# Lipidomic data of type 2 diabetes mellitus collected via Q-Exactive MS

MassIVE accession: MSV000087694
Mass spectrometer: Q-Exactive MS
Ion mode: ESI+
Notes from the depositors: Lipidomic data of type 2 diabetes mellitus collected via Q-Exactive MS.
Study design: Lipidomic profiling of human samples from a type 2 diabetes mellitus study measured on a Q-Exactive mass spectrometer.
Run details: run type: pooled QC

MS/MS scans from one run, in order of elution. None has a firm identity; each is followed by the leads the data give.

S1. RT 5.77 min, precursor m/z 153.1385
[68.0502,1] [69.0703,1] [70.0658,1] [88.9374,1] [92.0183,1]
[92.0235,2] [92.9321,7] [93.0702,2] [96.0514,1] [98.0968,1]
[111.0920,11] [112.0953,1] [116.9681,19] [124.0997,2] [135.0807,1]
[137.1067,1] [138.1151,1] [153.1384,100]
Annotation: The ion is C9H17N2+.

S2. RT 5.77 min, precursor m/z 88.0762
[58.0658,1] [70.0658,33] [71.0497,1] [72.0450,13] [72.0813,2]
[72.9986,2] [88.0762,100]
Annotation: C4H10NO+; most likely C4H9NO as [M+H]+. No structure assigned. (p = 0.83).
Peak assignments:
88.0762 = precursor
72.0450 = C3H6NO+ loss of CH4
70.0658 = C4H8N+ loss of H2O

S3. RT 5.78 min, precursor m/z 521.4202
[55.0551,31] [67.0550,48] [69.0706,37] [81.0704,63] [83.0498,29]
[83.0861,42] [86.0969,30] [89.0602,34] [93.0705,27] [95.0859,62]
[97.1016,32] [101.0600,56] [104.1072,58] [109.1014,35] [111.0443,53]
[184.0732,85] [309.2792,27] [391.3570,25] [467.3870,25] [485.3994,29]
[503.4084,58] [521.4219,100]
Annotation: Fragments with one fitting formula: 111.0443 C6H7O2+, 109.1014 C8H13+, 104.1072 C5H14NO+, 101.0600 C5H9O2+, 97.1016 C7H13+, 95.0859 C7H11+, 93.0705 C7H9+, 89.0602 C4H9O2+, 86.0969 C5H12N+, 83.0861 C6H11+, 83.0498 C5H7O+, 81.0704 C6H9+.

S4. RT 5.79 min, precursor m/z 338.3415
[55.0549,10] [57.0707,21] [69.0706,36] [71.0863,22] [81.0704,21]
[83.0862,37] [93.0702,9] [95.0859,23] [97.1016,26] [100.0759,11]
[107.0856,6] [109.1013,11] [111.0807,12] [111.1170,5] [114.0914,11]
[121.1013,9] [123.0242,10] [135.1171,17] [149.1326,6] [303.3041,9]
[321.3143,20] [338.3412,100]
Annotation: C22H44NO+; most likely C22H43NO as [M+H]+. No structure assigned. Class: Fatty Acyls. (p = 0.91).
Peak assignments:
338.3412 = precursor
149.1326 = C11H17+ loss of C11H27NO
135.1171 = C10H15+
121.1013 = C9H13+
114.0914 = C6H12NO+
111.1170 = C8H15+
111.0807 = C7H11O+
109.1013 = C8H13+
107.0856 = C8H11+
100.0759 = C5H10NO+
97.1016 = C7H13+
95.0859 = C7H11+
93.0702 = C7H9+
83.0862 = C6H11+
81.0704 = C6H9+
71.0863 = C5H11+
69.0706 = C5H9+
57.0707 = C4H9+
55.0549 = C4H7+

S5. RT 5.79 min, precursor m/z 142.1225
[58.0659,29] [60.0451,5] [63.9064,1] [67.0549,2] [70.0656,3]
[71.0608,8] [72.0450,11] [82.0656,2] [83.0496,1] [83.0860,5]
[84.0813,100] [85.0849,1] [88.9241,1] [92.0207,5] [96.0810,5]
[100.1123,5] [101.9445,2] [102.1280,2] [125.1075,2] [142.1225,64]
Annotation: C8H16NO+; most likely C8H15NO as [M+H]+. No structure assigned. (p = 0.71).
Peak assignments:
142.1225 = precursor
100.1123 = C6H14N+ loss of C2H2O
96.0810 = C6H10N+ loss of C2H6O
84.0813 = C5H10N+ loss of C3H6O
83.0860 = C6H11+ loss of C2H5NO
72.0450 = C3H6NO+ loss of C5H10
60.0451 = C2H6NO+ loss of C6H10
58.0659 = C3H8N+ loss of C5H8O

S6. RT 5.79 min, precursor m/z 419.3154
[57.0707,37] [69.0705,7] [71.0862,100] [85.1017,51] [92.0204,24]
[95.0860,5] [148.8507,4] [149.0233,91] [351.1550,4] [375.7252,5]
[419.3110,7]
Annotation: C26H43O4+; most likely C26H42O4 as [M+H]+. No structure assigned. Class: Benzene and substituted derivatives. (p = 0.96).
Structure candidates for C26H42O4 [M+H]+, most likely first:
Diisononyl phthalate, CC(C)CCCCCCOC(=O)c1ccccc1C(=O)OCCCCCCC(C)C, p=0.30
Bis(3,5,5-trimethylhexyl) phthalate, CC(CCOC(=O)c1ccccc1C(=O)OCCC(C)CC(C)(C)C)CC(C)(C)C, p=0.05
bis(2,4-dimethylheptyl) benzene-1,2-dicarboxylate, CCCC(C)CC(C)COC(=O)c1ccccc1C(=O)OCC(C)CC(C)CCC, p=0.03
none of these, p=0.62
Peak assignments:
149.0233 = C8H5O3+
95.0860 = C7H11+
85.1017 = C6H13+
71.0862 = C5H11+
69.0705 = C5H9+
57.0707 = C4H9+

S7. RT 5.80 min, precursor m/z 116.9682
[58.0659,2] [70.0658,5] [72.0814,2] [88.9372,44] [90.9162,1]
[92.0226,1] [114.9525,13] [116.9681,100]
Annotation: Likely inorganic or metal-containing ion. (p = 0.80)

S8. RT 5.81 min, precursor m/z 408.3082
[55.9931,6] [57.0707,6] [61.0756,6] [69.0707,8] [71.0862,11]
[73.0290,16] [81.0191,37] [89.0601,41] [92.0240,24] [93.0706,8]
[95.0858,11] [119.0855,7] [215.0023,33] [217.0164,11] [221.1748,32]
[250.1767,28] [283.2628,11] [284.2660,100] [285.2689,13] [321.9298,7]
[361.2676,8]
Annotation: Fragments with one fitting formula: 119.0855 C9H11+, 95.0858 C7H11+, 93.0706 C7H9+, 89.0601 C4H9O2+, 73.0290 C3H5O2+, 71.0862 C5H11+.

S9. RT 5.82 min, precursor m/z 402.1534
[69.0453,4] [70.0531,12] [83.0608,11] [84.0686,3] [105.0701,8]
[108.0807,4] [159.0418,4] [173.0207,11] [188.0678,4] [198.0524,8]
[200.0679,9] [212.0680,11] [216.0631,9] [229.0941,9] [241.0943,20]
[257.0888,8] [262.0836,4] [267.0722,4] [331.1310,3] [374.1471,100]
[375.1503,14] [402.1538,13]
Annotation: Fragments with one fitting formula: 105.0701 C8H9+, 83.0608 C4H7N2+.

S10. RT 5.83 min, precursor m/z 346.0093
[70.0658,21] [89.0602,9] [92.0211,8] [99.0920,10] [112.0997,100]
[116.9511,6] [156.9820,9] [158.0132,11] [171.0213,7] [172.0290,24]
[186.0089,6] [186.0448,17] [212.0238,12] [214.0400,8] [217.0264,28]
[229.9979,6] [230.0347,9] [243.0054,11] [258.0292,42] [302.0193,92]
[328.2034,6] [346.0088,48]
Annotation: Fragments with one fitting formula: 99.0920 C5H11N2+, 89.0602 C4H9O2+, 70.0658 C4H8N+.

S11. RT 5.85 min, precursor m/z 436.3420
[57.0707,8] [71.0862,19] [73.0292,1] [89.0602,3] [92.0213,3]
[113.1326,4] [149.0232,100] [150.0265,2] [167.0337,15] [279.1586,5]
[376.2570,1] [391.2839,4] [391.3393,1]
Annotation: C26H46NO4+; most likely C26H42O4 as [M+NH4]+. No structure assigned. Class: Benzene and substituted derivatives. (p = 0.92).
Structure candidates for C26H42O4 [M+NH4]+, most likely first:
Dinonyl phthalate, CCCCCCCCCOC(=O)c1ccccc1C(=O)OCCCCCCCCC, p=0.11
Octyl decyl phthalate, CCCCCCCCCCOC(=O)c1ccccc1C(=O)OCCCCCCCC, p=0.05
1-O-heptyl 2-O-undecyl benzene-1,2-dicarboxylate, CCCCCCCCCCCOC(=O)c1ccccc1C(=O)OCCCCCCC, p=0.04
bis(2-ethylheptyl) benzene-1,2-dicarboxylate, CCCCCC(CC)COC(=O)c1ccccc1C(=O)OCC(CC)CCCCC, p=0.03
none of these, p=0.77
Peak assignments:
167.0337 = C8H7O4+
149.0232 = C8H5O3+
71.0862 = C5H11+
57.0707 = C4H9+

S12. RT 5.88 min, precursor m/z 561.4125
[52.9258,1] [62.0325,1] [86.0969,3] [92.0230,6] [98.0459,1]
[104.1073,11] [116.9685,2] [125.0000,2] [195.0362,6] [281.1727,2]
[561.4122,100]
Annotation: Fragments with one fitting formula: 104.1073 C5H14NO+, 86.0969 C5H12N+.

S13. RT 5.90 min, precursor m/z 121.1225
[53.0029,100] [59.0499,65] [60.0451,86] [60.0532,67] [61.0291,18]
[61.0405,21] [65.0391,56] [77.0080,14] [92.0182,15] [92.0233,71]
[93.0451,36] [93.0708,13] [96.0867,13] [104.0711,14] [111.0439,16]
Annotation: No annotation.

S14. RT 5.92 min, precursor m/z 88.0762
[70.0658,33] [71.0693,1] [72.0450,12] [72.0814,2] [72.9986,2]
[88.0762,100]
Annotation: C4H10NO+; most likely C4H9NO as [M+H]+. No structure assigned. (p = 0.83).
Peak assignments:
88.0762 = precursor
72.0450 = C3H6NO+ loss of CH4
70.0658 = C4H8N+ loss of H2O

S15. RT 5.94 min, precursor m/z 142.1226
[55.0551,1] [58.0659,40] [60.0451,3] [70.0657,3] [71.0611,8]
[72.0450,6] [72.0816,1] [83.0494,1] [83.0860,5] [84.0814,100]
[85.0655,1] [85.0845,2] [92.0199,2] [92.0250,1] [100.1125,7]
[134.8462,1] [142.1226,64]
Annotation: C8H16NO+; most likely C8H15NO as [M+H]+. No structure assigned. (p = 0.72).
Peak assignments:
142.1226 = precursor
100.1125 = C6H14N+ loss of C2H2O
84.0814 = C5H10N+ loss of C3H6O
83.0860 = C6H11+ loss of C2H5NO
72.0450 = C3H6NO+ loss of C5H10
58.0659 = C3H8N+ loss of C5H8O

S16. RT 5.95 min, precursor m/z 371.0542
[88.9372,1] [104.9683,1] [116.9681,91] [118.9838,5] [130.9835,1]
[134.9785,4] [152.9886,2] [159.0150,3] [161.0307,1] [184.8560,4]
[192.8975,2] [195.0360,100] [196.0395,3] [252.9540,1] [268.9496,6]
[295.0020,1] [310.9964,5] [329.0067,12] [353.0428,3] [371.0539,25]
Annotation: Likely metal adduct ion. (p = 0.78)

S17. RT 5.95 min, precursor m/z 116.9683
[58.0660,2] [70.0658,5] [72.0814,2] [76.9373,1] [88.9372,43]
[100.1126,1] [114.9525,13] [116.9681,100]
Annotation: Likely inorganic or metal-containing ion. (p = 0.80)

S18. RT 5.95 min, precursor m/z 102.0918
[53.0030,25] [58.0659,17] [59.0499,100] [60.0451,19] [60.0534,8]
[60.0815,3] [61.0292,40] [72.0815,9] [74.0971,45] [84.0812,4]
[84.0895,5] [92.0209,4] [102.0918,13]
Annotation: Tentative composition C5H12NO+. (p = 0.90).
Peak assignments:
102.0918 = precursor
74.0971 = C4H12N+ loss of CO
72.0815 = C4H10N+ loss of CH2O
60.0451 = C2H6NO+ loss of C3H6
59.0499 = C3H7O+ loss of C2H5N
58.0659 = C3H8N+ loss of C2H4O

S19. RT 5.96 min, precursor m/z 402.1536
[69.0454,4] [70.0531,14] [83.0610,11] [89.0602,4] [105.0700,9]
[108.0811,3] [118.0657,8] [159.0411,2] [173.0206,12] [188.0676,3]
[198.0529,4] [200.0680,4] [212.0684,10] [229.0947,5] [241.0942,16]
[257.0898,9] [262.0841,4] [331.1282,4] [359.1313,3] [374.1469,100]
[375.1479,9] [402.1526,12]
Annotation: Fragments with one fitting formula: 118.0657 C8H8N+, 105.0700 C8H9+, 83.0610 C4H7N2+.

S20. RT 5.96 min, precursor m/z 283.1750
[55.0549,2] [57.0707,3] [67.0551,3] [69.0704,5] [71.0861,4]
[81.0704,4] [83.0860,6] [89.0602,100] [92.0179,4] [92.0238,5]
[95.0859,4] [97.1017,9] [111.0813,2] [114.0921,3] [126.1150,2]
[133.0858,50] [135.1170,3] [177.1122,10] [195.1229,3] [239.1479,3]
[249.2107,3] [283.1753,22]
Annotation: Likely Hexaethylene glycol, OCCOCCOCCOCCOCCOCCO or a close isomer (C12H26O7, [M+H]+). Class: Organooxygen compounds. (p = 0.74).
Structure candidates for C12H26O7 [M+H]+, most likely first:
Hexaethylene glycol, OCCOCCOCCOCCOCCOCCO, p=0.45
none of these, p=0.55
Peak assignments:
283.1753 = precursor
177.1122 = C8H17O4+ loss of C4H10O3
133.0858 = C6H13O3+ loss of C6H14O4
97.1017 = C7H13+ loss of C5H14O7
95.0859 = C7H11+ loss of C5H16O7
89.0602 = C4H9O2+ loss of C8H18O5
83.0860 = C6H11+
69.0704 = C5H9+

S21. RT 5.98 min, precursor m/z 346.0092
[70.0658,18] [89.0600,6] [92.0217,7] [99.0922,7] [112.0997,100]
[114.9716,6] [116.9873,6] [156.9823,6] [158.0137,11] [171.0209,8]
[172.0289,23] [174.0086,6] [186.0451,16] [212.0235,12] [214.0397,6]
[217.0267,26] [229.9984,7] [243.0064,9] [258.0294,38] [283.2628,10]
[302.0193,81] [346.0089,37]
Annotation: Mass differences fit CO2 to 302.0193. Fragments with one fitting formula: 99.0922 C5H11N2+, 89.0600 C4H9O2+, 70.0658 C4H8N+.

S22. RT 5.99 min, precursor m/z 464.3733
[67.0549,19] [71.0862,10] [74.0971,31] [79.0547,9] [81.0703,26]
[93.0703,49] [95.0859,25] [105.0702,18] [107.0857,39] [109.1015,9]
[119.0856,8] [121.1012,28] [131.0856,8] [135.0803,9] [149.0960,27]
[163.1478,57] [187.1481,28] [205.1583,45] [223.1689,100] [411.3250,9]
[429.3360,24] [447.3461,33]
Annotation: Tentative composition C28H50NO4+. (p = 0.50).
Peak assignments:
223.1689 = C14H23O2+
205.1583 = C14H21O+
187.1481 = C14H19+
163.1478 = C12H19+
149.0960 = C10H13O+
135.0803 = C9H11O+
131.0856 = C10H11+
121.1012 = C9H13+
119.0856 = C9H11+
109.1015 = C8H13+
107.0857 = C8H11+
105.0702 = C8H9+
95.0859 = C7H11+
93.0703 = C7H9+
81.0703 = C6H9+
79.0547 = C6H7+
74.0971 = C4H12N+
71.0862 = C5H11+
67.0549 = C5H7+
